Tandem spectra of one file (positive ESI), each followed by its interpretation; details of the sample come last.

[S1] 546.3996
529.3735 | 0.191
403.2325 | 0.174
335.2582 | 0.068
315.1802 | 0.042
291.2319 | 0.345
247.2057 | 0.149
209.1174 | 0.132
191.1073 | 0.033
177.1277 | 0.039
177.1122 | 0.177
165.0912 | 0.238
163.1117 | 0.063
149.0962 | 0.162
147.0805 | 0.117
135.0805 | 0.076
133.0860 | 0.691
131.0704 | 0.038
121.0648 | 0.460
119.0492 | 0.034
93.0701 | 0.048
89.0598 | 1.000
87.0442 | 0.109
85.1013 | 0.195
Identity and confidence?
Mass differences fit NH3 to 529.3735. Assigned ions: 529.3735 C29H53O8+, 403.2325 C20H35O8+, 291.2319 C19H31O2+, 165.0912 C10H13O2+, 121.0648 C8H9O+, 85.1013 C6H13+. Tentatively CCCCCCCCCc1ccc(OCCOCCOCCOCCOCCOCCOCCO)cc1 or a related isomer (C29H52O8, [M+NH4]+). Class: Benzene and substituted derivatives. RT = 10.7 min.
Structure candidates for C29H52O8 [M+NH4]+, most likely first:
  CCCCCCCCCc1ccc(OCCOCCOCCOCCOCCOCCOCCO)cc1: 0.22
  CCCCCCC(C)(C)c1ccc(OCCOCCOCCOCCOCCOCCOCCO)cc1: 0.18
  something else: 0.60

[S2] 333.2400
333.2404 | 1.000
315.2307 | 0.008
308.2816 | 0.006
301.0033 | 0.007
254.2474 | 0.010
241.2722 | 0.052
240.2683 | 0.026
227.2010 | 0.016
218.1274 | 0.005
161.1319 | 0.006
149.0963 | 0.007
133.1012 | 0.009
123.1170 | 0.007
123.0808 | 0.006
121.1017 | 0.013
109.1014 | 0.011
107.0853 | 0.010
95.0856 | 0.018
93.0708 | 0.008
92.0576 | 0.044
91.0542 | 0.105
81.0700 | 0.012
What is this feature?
Assigned ions: 95.0856 C7H11+, 91.0542 C7H7+. Tentatively the lipid FA 19:2;O (C19H34O3, [M+Na]+). RT = 10.8 min

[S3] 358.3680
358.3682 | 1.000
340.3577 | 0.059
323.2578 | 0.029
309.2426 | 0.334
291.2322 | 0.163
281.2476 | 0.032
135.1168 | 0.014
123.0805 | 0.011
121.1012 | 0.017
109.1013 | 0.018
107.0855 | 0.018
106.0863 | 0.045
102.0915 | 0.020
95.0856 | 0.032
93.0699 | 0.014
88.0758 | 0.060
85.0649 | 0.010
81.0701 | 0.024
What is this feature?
Mass differences fit H2O to 340.3577. The ion is C22H48NO2+. A better scan would help confirm this. RT = 10.8 min

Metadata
Source given for the study: environmental samples
MS platform: Q Exactive
Preparation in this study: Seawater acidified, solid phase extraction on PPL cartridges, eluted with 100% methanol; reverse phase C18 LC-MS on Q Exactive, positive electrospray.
Extract: solid phase extraction (PPL), methanol
Method: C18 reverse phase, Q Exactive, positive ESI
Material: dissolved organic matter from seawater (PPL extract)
Project: Lab ETNP 2017 and 2018
Accession: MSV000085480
